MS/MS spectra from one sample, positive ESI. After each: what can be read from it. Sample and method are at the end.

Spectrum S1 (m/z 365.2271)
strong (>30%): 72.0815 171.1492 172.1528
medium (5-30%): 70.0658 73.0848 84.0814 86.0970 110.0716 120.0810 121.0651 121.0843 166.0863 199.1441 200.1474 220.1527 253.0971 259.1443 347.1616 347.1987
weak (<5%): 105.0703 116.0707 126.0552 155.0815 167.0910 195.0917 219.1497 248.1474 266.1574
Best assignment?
Fragments with one fitting formula: 171.1492 C9H19N2O+, 121.0651 C8H9O+, 120.0810 C8H10N+, 110.0716 C5H8N3+, 86.0970 C5H12N+, 84.0814 C5H10N+. Retention time: 8.1 min.

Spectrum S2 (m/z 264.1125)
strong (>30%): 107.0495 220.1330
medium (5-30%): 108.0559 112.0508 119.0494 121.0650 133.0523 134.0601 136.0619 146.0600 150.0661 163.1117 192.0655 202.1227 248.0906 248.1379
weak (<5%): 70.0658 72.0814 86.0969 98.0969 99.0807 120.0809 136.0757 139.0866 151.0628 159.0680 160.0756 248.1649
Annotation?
Fragments with one fitting formula: 150.0661 C7H8N3O+, 121.0650 C8H9O+, 112.0508 C4H6N3O+, 108.0559 C5H6N3+, 107.0495 C7H7O+. Retention time: 8.1 min.

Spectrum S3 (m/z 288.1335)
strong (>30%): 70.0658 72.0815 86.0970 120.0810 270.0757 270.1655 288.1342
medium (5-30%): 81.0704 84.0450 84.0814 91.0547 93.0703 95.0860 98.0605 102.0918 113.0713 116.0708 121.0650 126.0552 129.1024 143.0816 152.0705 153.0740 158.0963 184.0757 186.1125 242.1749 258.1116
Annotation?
Tentative composition C15H18N3O3+. A better scan would help confirm this. Estimated probability 0.59. Retention time: 8.1 min.
Annotated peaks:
- 288.1342: C15H18N3O3+ precursor
- 184.0757: C12H10NO+
- 158.0963: C11H12N+
- 152.0705: C8H10NO2+
- 143.0816: C6H11N2O2+
- 129.1024: C6H13N2O+
- 126.0552: C6H8NO2+
- 121.0650: C8H9O+
- 120.0810: C8H10N+
- 116.0708: C5H10NO2+
- 113.0713: C5H9N2O+
- 102.0918: C5H12NO+
- 98.0605: C5H8NO+
- 95.0860: C7H11+
- 93.0703: C7H9+
- 91.0547: C7H7+
- 86.0970: C5H12N+
- 84.0814: C5H10N+
- 84.0450: C4H6NO+
- 81.0704: C6H9+
- 72.0815: C4H10N+
- 70.0658: C4H8N+

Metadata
MS platform: Q Exactive
Medium: modified maltose-yeast extract-malt extract agar
Run type: medium control
Data set: Metabolomics of plant pathogen Streptomyces sp. 11-1-2
MassIVE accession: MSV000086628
